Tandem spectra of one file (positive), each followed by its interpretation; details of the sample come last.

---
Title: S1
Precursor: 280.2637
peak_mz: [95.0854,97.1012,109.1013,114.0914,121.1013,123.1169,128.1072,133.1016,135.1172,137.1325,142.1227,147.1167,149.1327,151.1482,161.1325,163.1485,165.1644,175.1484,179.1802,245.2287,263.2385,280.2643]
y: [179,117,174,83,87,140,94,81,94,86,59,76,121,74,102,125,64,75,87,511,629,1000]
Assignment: Losses from the precursor: NH3 to 263.2385. Ion formula C18H34NO+; adduct and structure open. Eluted at 18.0 min.

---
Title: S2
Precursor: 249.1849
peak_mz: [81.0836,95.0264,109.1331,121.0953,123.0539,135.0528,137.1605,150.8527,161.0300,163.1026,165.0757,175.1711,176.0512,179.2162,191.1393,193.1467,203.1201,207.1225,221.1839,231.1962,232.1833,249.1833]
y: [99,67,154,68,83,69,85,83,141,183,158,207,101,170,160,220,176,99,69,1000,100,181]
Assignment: Ion formula C16H25O2+; adduct and structure open. This scan alone may not settle the call. Some main peaks are unassigned, so the spectrum may be mixed. Eluted at 18.0 min.

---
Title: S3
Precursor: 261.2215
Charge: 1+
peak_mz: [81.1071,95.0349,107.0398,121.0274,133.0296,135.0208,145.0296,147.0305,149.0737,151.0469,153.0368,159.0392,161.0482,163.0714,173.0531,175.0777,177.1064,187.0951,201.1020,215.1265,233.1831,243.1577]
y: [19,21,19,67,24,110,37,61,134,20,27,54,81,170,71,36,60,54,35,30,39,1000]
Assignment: Ion formula probably C18H29O+. This scan alone may not settle the call. Some main peaks are unassigned, so the spectrum may be mixed. Eluted at 18.1 min.

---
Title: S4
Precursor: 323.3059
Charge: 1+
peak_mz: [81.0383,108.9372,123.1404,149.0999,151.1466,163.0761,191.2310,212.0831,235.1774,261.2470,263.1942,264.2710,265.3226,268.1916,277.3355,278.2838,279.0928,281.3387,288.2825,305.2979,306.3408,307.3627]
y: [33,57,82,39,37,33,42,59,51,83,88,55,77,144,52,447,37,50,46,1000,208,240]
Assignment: Losses from the precursor: CH3NO to 278.2838. Ion formula probably C20H39N2O+. Eluted at 18.1 min.

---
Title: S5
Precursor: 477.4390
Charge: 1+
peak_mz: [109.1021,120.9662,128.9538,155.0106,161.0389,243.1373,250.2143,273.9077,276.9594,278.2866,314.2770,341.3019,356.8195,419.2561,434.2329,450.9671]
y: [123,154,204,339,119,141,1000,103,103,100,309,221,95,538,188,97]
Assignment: Ion formula probably C28H58N2NaO2+. Another ion of the same compound would help confirm this. Eluted at 18.2 min.

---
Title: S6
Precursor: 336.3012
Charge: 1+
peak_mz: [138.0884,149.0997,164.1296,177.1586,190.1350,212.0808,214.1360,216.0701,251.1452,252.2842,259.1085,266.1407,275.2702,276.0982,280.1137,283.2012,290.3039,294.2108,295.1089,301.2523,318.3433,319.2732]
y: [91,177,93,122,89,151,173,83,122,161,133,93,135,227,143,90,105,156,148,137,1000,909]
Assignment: Ion formula probably C20H38N3O+. Eluted at 18.3 min.

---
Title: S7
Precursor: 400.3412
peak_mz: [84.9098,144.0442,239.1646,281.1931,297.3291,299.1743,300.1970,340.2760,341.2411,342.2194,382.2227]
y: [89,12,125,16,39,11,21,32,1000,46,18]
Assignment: Ion formula probably C23H46NO4+. Some main peaks are unassigned, so the spectrum may be mixed. Eluted at 18.4 min.

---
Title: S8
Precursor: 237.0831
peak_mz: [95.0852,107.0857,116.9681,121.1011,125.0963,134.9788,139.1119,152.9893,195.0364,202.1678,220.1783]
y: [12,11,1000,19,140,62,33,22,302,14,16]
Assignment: Probably not a sample metabolite as such: calcium adduct ion, CaC8H21O3S+. Eluted at 18.6 min.

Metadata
Organism: Homo sapiens
Acquired on: LTQ Orbitrap Velos
Study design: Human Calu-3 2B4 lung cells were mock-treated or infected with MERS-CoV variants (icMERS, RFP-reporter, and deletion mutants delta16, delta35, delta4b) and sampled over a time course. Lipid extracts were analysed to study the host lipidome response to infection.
Method: lipidomics, positive mode
Treatment: icMERS-CoV infection
Material: Calu-3 2B4 cells
Time: 3 hours
Data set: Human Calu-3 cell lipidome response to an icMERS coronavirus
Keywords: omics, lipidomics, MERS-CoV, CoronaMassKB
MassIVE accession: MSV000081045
